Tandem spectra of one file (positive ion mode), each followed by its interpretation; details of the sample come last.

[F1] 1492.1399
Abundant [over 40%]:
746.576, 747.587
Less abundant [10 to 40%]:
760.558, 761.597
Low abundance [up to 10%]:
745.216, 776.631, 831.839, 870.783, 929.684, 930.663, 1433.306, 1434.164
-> Ion formula probably C82H161N2O16P2+. This ion alone may not settle the call. Some main peaks are unassigned, so the spectrum may be mixed. Retention 1184 s.

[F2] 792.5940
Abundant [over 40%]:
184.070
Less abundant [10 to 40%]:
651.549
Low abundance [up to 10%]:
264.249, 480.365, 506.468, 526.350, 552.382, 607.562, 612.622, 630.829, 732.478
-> Ion formula probably C46H83NO7P+. Retention 1195 s.

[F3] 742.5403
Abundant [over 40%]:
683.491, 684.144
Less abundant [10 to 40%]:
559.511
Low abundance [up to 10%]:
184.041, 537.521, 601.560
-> Probably PC 31:0, C39H78NO8P, as [M+Na]+. This scan alone may not settle the call. (p = 0.76). Retention 1170 s.

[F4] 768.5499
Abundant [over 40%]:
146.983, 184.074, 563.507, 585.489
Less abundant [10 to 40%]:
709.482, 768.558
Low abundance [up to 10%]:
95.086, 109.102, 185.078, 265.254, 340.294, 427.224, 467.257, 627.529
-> Ion formula probably C43H77NO8P+. The selected precursor is its M+2 isotope peak. Retention 1172 s.

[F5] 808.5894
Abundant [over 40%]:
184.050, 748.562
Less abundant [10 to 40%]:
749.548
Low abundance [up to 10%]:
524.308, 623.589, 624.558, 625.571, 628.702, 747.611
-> Ion formula probably C46H83NO8P+. This scan alone may not settle the call. (p = 0.72). Retention 1179 s.

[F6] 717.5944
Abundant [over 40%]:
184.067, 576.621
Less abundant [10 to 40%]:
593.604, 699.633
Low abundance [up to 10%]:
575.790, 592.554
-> Ion formula probably C40H82N2O6P+. This scan alone may not settle the call. Retention 1174 s.

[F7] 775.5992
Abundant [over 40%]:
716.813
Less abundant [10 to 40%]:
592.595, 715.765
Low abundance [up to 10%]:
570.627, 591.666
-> Composition C42H84N2O8P+; not identified further. Some main peaks are unassigned, so the spectrum may be mixed. Retention 1176 s.

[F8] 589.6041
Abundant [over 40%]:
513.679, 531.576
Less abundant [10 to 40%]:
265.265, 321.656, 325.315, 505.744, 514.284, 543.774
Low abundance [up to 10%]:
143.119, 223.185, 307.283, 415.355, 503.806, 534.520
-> Likely inorganic or metal-containing ion. (p = 0.65). Retention 1192 s.

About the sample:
Sample origin: Homo sapiens
Acquired on: LTQ Orbitrap Velos
Preparation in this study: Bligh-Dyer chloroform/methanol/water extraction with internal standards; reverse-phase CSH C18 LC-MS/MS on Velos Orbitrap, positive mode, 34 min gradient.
Strain: HEK293T
Time: 48 h
Material: cells
Treatment: viral protein NSP6 plasmid
Data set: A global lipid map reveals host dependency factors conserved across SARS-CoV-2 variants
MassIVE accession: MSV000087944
